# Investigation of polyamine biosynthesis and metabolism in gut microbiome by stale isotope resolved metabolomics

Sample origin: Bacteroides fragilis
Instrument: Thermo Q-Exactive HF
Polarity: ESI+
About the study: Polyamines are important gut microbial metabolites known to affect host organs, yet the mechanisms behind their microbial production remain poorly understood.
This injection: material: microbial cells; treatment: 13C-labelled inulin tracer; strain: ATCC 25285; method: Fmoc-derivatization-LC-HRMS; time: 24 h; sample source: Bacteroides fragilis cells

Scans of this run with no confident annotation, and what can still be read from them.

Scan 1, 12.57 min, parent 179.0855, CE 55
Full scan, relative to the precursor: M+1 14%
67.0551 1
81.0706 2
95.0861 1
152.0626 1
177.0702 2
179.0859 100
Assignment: The ion is C14H11+. Possibly formed in the source.

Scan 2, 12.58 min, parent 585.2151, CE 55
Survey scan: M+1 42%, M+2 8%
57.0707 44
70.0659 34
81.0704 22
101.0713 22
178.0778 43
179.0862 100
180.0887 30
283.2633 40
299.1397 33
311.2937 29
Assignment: Ion C35H34KN2O4+, likely [M+K]+ of C35H34N2O4; structure open. Another ion of the same compound would help confirm this. Estimated probability 0.81.
Peak assignments: 299.1397 C17H19N2O3+ | 179.0862 C14H11+ | 178.0778 C14H10+• | 101.0713 C4H9N2O+ | 81.0704 C6H9+ | 70.0659 C4H8N+ | 57.0707 C4H9+

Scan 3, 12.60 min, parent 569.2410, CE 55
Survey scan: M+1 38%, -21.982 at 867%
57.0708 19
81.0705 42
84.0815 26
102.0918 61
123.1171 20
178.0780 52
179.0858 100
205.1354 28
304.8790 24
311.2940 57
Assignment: Ion C35H34N2NaO4+, likely [M+Na]+ of C35H34N2O4; structure open. Another ion of the same compound would help confirm this. Estimated probability 0.81.
Peak assignments: 205.1354 C12H17N2O+ | 179.0858 C14H11+ | 178.0780 C14H10+• | 123.1171 C9H15+ | 102.0918 C5H12NO+ | 84.0815 C5H10N+ | 81.0705 C6H9+ | 57.0708 C4H9+

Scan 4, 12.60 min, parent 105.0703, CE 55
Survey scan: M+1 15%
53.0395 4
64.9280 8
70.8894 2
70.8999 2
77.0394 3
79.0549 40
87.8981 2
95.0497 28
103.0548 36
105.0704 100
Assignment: The ion is C8H9+.

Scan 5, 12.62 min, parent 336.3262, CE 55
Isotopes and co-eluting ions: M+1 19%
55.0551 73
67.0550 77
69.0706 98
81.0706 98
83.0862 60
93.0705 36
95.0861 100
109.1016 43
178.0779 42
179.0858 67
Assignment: Tentatively the lipid FA 22:2 amide (C22H41NO, [M+H]+). Estimated probability 0.88.
Peak assignments: 109.1016 C8H13+ | 95.0861 C7H11+ | 93.0705 C7H9+ | 83.0862 C6H11+ | 81.0706 C6H9+ | 69.0706 C5H9+ | 67.0550 C5H7+ | 55.0551 C4H7+

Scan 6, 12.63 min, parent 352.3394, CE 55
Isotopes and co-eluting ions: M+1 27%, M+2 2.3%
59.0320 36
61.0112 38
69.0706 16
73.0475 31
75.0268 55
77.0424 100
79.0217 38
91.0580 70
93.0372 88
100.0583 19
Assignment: Low-mass fragments fit 69.0706 C5H9+.

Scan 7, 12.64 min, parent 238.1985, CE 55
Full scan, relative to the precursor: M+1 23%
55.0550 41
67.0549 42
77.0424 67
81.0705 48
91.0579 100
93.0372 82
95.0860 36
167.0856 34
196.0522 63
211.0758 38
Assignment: No annotation.

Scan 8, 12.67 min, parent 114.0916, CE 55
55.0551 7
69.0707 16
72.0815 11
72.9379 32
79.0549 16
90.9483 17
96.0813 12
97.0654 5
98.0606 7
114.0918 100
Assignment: Ion C6H12NO+, likely [M+H]+ of C6H11NO; structure open. Estimated probability 0.76. The spectrum may be mixed.
Structure candidates, most likely first: Caprolactam, OC1=NCCCCC1 as [M+H]+: 12% | Aminocaproic acid, NCCCCCC(=O)O as [M+H-H2O]+: 4% | Leucine, CC(C)CC(N)C(=O)O as [M+H-H2O]+: 4% | 3-iminohexan-2-one, CCCC(=N)C(C)=O as [M+H]+: 3% | something else: 77%
Peak assignments: 114.0918 C6H12NO+ precursor | 98.0606 C5H8NO+ (loss of CH4) | 97.0654 C6H9O+ (loss of NH3) | 96.0813 C6H10N+ (loss of H2O) | 79.0549 C6H7+ (loss of H2O + NH3) | 72.0815 C4H10N+ (loss of C2H2O) | 69.0707 C5H9+ (loss of CH3NO) | 55.0551 C4H7+ (loss of C2H5NO)

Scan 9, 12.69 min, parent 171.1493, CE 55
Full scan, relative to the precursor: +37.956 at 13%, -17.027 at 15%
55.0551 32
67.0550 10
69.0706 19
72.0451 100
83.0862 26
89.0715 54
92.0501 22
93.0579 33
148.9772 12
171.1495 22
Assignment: Ion C9H19N2O+, likely [M+H]+ of C9H18N2O; structure open. Estimated probability 0.87.
Structure candidates for C9H18N2O [M+H]+, most likely first: 3-Cyclohexyl-1,1-dimethylurea, CN(C)C(=O)NC1CCCCC1: 17% | something else: 83%
Peak assignments: 171.1495 C9H19N2O+ precursor | 93.0579 C6H7N+• | 92.0501 C6H6N+ (loss of C3H13NO) | 89.0715 C3H9N2O+ (loss of C6H10) | 83.0862 C6H11+ (loss of C3H8N2O) | 72.0451 C3H6NO+ (loss of C6H13N) | 69.0706 C5H9+ | 67.0550 C5H7+ | 55.0551 C4H7+

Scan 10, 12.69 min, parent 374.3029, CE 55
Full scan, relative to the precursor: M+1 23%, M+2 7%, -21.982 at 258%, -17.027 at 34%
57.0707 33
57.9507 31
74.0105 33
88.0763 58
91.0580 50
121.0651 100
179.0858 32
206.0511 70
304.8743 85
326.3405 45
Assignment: Tentative composition C22H41NNaO2+. Another ion of the same compound would help confirm this. Some main peaks are unassigned, so the spectrum may be mixed.

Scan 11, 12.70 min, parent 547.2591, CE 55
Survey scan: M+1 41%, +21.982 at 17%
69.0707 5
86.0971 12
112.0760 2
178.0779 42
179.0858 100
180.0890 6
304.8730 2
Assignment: Tentative composition C35H35N2O4+. Estimated probability 0.87.
Peak assignments: 179.0858 C14H11+ | 178.0779 C14H10+• | 86.0971 C5H12N+ | 69.0707 C5H9+

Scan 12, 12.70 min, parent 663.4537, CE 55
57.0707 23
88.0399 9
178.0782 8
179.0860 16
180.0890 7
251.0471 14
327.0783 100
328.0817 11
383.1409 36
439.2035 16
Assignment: Low-mass fragments fit 88.0399 C3H6NO2+.

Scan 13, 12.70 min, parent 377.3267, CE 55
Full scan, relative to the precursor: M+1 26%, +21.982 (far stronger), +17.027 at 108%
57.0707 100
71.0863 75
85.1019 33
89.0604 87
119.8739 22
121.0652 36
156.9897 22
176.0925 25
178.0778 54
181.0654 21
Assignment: Ion C21H45O5+, likely [M+H]+ of C21H44O5; structure open. Estimated probability 0.77.
Structure candidates for C21H44O5 [M+H]+, most likely first: 2-[2-[2-(2-tridecoxyethoxy)ethoxy]ethoxy]ethanol, CCCCCCCCCCCCCOCCOCCOCCOCCO: 44% | 2-[2-(2-hydroxyethoxy)ethoxy]-1-pentadecoxyethanol, CCCCCCCCCCCCCCCOC(O)COCCOCCO: 7% | something else: 49%
Peak assignments: 121.0652 C8H9O+ | 85.1019 C6H13+ | 71.0863 C5H11+ | 57.0707 C4H9+

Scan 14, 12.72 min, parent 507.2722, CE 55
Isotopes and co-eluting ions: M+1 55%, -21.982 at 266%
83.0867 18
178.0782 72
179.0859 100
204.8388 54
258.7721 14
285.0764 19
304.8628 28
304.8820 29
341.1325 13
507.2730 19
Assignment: [M+Na]+ of C29H40O6; best candidate, uncertain: CCCc1ccc(C2OC(C(O)CO)C3OC(c4ccc(CCC)cc4)OC(CCC)C3O2)cc1. Another ion of the same compound would help confirm this. Estimated probability 0.56.
Peak assignments: 507.2730 C29H40NaO6+ precursor | 285.0764 C16H13O5+ | 179.0859 C14H11+ | 178.0782 C14H10+• | 83.0867 C6H11+

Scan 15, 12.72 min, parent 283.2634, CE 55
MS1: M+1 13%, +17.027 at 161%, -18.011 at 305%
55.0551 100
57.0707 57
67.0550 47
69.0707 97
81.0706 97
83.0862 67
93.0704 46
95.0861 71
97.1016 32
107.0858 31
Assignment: Ion C18H35O2+, likely [M+H]+ of C18H34O2; structure open. This scan alone may not settle the call. Estimated probability 0.82.
Peak assignments: 107.0858 C8H11+ | 97.1016 C7H13+ | 95.0861 C7H11+ | 93.0704 C7H9+ | 83.0862 C6H11+ | 81.0706 C6H9+ | 69.0707 C5H9+ | 67.0550 C5H7+ | 57.0707 C4H9+ | 55.0551 C4H7+

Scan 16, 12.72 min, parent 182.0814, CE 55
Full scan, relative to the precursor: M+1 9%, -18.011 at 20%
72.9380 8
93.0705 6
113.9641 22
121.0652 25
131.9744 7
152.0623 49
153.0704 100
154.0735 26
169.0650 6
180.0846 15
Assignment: The ion is C9H12NO3+. Some main peaks are unassigned, so the spectrum may be mixed.

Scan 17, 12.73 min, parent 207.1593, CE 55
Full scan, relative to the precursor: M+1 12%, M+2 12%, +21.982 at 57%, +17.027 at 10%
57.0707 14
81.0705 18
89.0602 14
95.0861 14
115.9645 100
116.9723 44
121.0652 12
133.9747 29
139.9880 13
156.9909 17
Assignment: Tentative composition C10H23O4+. The call may need more than this one scan. Some main peaks are unassigned, so the spectrum may be mixed.

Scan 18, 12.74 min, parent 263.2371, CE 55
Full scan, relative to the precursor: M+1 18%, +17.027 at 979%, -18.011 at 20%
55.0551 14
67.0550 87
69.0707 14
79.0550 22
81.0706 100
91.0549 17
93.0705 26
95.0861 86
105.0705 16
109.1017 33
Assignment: The ion is C18H31O+. Class: Fatty Acyls. Estimated probability 1.00.
Peak assignments: 109.1017 C8H13+ | 105.0705 C8H9+ | 95.0861 C7H11+ | 93.0705 C7H9+ | 91.0549 C7H7+ | 81.0706 C6H9+ | 79.0550 C6H7+ | 69.0707 C5H9+ | 67.0550 C5H7+ | 55.0551 C4H7+

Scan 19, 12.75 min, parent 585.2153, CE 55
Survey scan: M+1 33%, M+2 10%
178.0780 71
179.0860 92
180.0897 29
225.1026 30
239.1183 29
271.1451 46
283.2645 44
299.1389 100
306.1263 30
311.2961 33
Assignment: Ion C35H34KN2O4+, likely [M+K]+ of C35H34N2O4; structure open. Another ion of the same compound would help confirm this. Estimated probability 0.81.
Peak assignments: 306.1263 C18H21KNO+ | 271.1451 C16H19N2O2+ | 239.1183 C15H15N2O+ | 225.1026 C14H13N2O+ | 179.0860 C14H11+ | 178.0780 C14H10+•

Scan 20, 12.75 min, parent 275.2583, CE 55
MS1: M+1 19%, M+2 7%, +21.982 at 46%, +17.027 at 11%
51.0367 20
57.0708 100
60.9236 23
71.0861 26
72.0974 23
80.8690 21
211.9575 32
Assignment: Tentative composition C16H35O3+. Estimated probability 0.64.
Structure candidates for C16H34O3 [M+H]+, most likely first: 2-(2-dodecoxyethoxy)ethanol, CCCCCCCCCCCCOCCOCCO: 27% | something else: 73%
Peak assignments: 71.0861 C5H11+ | 57.0708 C4H9+

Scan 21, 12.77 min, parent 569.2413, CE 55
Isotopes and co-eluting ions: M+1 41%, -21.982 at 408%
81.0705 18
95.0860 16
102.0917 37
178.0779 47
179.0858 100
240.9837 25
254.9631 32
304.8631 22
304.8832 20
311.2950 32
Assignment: Tentative composition C35H34N2NaO4+. Another ion of the same compound would help confirm this.

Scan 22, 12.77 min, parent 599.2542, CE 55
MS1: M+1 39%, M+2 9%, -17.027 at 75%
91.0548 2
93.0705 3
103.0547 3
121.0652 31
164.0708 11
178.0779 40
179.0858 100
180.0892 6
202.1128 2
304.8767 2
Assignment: Tentative composition C38H35N2O5+. Estimated probability 0.66.
Structure candidates for C38H31NO5 [M+NH4]+, most likely first: O=C(NCCc1ccc(OC(=O)OCC2c3ccccc3-c3ccccc32)cc1)OCC1c2ccccc2-c2ccccc21 (in silico): 13% | something else: 87%
Peak assignments: 179.0858 C14H11+ | 178.0779 C14H10+• | 164.0708 C9H10NO2+ | 121.0652 C8H9O+

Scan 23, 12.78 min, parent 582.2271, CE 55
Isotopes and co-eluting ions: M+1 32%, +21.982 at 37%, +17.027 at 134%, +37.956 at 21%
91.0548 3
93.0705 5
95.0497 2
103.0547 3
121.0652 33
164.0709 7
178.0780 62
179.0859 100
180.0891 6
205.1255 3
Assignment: Tentative composition C38H32NO5+. Class: Fluorenes. Estimated probability 0.77.
Peak assignments: 179.0859 C14H11+ | 178.0780 C14H10+• | 164.0709 C9H10NO2+ | 121.0652 C8H9O+ | 93.0705 C7H9+

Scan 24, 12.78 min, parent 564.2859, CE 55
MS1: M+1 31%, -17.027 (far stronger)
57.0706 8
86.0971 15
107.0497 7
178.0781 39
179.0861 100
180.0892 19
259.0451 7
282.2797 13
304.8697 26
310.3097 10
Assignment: Tentative composition C35H38N3O4+. Another ion of the same compound would help confirm this. Estimated probability 0.85.
Peak assignments: 179.0861 C14H11+ | 178.0781 C14H10+• | 107.0497 C7H7O+ | 86.0971 C5H12N+ | 57.0706 C4H9+

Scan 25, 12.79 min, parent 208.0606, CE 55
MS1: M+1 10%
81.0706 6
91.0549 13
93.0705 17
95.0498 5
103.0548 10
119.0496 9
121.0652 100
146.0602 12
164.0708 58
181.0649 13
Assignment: Ion C10H10NO4+, likely [M+H]+ of C10H9NO4; structure open. Estimated probability 0.86.
Peak assignments: 164.0708 C9H10NO2+ (loss of CO2) | 146.0602 C9H8NO+ (loss of CH2O3) | 121.0652 C8H9O+ (loss of C2HNO3) | 119.0496 C8H7O+ (loss of C2H3NO3) | 103.0548 C8H7+ | 95.0498 C6H7O+ | 93.0705 C7H9+ | 91.0549 C7H7+

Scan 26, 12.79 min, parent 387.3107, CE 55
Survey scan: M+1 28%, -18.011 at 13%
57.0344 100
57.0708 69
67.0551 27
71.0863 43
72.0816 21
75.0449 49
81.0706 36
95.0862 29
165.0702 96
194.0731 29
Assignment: Ion C22H43O5+, likely [M+H]+ of C22H42O5; structure open. Class: Glycerolipids. Estimated probability 0.90.
Peak assignments: 95.0862 C7H11+ | 81.0706 C6H9+ | 75.0449 C3H7O2+ | 71.0863 C5H11+ | 67.0551 C5H7+ | 57.0708 C4H9+ | 57.0344 C3H5O+

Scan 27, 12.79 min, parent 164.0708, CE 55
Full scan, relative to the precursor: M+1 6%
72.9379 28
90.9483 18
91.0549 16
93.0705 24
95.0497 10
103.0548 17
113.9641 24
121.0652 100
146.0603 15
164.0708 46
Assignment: Ion C9H10NO2+, likely [M+H]+ of C9H9NO2; structure open. Estimated probability 0.77.
Peak assignments: 164.0708 C9H10NO2+ precursor | 146.0603 C9H8NO+ (loss of H2O) | 121.0652 C8H9O+ (loss of HNCO) | 103.0548 C8H7+ (loss of CH3NO2) | 95.0497 C6H7O+ (loss of C3H3NO) | 93.0705 C7H9+ (loss of C2HNO2) | 91.0549 C7H7+ (loss of C2H3NO2)

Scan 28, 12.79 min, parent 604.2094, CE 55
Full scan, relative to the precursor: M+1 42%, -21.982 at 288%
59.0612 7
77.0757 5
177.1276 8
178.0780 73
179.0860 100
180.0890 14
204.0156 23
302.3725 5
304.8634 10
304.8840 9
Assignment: Ion C38H31NNaO5+, likely [M+Na]+ of C38H31NO5; structure open. Another ion of the same compound would help confirm this. Estimated probability 0.72.
Peak assignments: 179.0860 C14H11+ | 178.0780 C14H10+• | 177.1276 C12H17O+

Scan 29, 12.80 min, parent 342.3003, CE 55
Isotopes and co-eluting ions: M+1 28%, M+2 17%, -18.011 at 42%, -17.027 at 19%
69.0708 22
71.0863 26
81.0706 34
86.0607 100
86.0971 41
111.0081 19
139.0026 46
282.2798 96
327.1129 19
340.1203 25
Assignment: Ion C20H40NO3+, likely [M+H]+ of C20H39NO3; structure open. Estimated probability 0.84.
Peak assignments: 282.2798 C18H36NO+ (loss of C2H4O2) | 86.0971 C5H12N+ | 86.0607 C4H8NO+ | 81.0706 C6H9+ | 71.0863 C5H11+ | 69.0708 C5H9+

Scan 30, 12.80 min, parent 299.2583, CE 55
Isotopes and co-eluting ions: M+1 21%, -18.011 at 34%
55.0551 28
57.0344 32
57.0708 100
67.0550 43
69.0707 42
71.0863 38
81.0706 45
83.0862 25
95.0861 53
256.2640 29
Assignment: Tentatively the lipid MG 15:0 (C18H36O4, [M+H-H2O]+). Estimated probability 0.50.
Peak assignments: 95.0861 C7H11+ | 83.0862 C6H11+ | 81.0706 C6H9+ | 71.0863 C5H11+ | 69.0707 C5H9+ | 67.0550 C5H7+ | 57.0708 C4H9+ | 57.0344 C3H5O+ | 55.0551 C4H7+
